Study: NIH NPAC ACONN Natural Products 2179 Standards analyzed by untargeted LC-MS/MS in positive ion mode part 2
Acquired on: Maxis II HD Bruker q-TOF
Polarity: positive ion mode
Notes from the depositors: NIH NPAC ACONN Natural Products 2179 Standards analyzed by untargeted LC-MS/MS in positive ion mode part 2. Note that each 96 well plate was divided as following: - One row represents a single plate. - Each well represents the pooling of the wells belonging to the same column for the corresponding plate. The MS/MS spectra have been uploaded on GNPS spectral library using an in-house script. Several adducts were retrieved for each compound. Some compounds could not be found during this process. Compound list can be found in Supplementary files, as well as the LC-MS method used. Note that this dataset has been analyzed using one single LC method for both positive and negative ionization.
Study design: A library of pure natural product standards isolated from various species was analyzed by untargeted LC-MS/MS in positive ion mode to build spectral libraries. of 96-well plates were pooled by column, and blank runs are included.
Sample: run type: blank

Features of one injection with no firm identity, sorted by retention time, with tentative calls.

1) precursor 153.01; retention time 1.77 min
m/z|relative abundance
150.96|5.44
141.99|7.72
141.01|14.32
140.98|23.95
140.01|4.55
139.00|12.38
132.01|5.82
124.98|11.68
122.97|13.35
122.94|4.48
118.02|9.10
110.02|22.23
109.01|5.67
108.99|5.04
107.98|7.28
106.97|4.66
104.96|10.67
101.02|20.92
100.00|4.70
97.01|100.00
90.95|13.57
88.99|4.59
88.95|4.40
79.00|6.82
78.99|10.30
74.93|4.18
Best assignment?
Ion formula probably C8H6ClO+. The call may need more than this one scan.

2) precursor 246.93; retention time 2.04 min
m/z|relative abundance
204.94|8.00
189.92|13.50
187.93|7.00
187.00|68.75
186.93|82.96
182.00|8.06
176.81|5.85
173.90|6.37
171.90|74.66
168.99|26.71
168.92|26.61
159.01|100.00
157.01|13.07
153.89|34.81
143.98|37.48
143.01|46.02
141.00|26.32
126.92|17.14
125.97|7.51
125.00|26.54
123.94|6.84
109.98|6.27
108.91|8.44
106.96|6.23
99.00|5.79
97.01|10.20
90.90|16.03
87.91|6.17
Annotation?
Reads as inorganic or metal-containing ion. A better scan would help confirm this. Confidence 0.66.

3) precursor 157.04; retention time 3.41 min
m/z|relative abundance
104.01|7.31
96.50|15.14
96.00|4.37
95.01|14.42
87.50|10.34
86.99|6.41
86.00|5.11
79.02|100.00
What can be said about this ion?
Composition C4H13O2S2+; not identified further. A better scan would help confirm this. Confidence 0.94.

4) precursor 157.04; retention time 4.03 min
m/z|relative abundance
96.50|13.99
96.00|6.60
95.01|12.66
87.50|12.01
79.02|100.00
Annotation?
Composition C4H13O2S2+; not identified further. A better scan would help confirm this. Confidence 0.91.

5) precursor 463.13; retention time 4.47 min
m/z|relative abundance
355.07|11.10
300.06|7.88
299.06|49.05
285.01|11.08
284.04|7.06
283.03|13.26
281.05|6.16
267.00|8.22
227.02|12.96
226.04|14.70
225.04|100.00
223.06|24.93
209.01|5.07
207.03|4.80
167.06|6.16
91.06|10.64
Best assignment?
Ion formula probably C23H22F3N2O3S+. A better scan would help confirm this. Confidence 0.88.

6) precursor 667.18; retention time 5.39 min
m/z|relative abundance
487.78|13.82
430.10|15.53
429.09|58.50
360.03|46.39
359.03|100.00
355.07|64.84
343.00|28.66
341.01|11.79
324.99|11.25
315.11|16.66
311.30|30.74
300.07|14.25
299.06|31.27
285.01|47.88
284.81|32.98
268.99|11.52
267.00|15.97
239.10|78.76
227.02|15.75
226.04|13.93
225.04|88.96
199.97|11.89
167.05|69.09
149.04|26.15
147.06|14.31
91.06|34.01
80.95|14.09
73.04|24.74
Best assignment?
Reads as siloxane background ion. A better scan would help confirm this. Confidence 0.92.

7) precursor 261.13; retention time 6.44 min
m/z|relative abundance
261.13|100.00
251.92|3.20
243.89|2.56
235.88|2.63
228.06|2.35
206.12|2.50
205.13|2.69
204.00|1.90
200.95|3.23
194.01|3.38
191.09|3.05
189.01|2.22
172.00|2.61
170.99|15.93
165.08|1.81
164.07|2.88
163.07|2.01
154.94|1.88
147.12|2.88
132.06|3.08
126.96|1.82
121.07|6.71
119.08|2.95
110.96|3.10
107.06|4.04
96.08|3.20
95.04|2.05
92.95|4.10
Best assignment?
Ion formula probably C10H22NaO6+. The call may need more than this one scan.
